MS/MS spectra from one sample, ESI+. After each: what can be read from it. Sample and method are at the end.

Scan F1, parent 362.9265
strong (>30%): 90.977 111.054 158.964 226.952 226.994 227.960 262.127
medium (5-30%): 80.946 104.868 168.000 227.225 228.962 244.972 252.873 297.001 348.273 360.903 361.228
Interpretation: Reads as inorganic or metal-containing ion. This scan alone may not settle the call. Confidence 0.78. Retention 9.9 min.

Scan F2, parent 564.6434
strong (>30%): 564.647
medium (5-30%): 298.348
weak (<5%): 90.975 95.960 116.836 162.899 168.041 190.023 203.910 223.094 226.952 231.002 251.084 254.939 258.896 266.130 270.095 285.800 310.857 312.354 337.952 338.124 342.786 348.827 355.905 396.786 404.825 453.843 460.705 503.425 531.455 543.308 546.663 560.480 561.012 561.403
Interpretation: Best ion formula, uncertain: C39H82N+. Retention 9.7 min.

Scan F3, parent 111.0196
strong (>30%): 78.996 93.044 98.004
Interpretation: Best ion formula, uncertain: C2H8O3P+. This scan alone may not settle the call. Much of the strong signal is not assigned to this ion. Retention 9.9 min.

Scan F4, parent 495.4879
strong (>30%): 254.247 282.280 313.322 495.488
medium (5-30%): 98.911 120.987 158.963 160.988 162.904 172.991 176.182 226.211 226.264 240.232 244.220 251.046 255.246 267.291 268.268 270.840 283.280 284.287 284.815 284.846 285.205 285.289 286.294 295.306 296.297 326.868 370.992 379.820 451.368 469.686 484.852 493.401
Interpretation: Candidate ion formulas, none certain: C31H63N2O2+ (41% of fragment height). Retention 9.6 min.

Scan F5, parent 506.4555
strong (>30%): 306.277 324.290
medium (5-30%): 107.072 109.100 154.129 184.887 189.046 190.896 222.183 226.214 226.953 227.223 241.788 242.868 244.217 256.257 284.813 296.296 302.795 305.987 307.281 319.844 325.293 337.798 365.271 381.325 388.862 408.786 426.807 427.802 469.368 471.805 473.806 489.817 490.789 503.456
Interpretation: Candidate ion formulas, none certain: C32H60NO3+ (32% of fragment height). Retention 9.8 min.

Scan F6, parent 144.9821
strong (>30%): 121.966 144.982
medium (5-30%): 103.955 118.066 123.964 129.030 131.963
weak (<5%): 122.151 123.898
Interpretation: Reads as inorganic or metal-containing ion. Confidence 0.80. Retention 9.9 min.

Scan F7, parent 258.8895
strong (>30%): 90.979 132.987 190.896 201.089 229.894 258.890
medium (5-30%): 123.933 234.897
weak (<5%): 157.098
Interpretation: Reads as inorganic or metal-containing ion. This scan alone may not settle the call. Confidence 0.78. Retention 9.9 min.

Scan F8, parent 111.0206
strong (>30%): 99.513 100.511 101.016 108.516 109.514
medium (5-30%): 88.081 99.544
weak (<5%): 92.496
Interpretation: Best ion formula, uncertain: C2H8O3P+. This scan alone may not settle the call. Much of the strong signal is not assigned to this ion. Retention 9.5 min.

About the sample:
Source given for the study: Homo sapiens
Acquired on: maXis
Study design: Personal beauty products brought in by volunteers were analysed by LC-MS/MS to catalogue ingredients that later appear on skin. The products were sampled before the study (T0) and when volunteers returned to their normal routine (weeks 7-9). Each run is one product from one volunteer.
Preparation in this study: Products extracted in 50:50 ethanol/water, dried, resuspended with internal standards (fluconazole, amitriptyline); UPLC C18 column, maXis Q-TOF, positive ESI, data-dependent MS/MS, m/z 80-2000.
Method: UPLC-Q-TOF maXis positive mode
Material: personal beauty product
Project: Personal Beauty products used during T0 and T7-T9
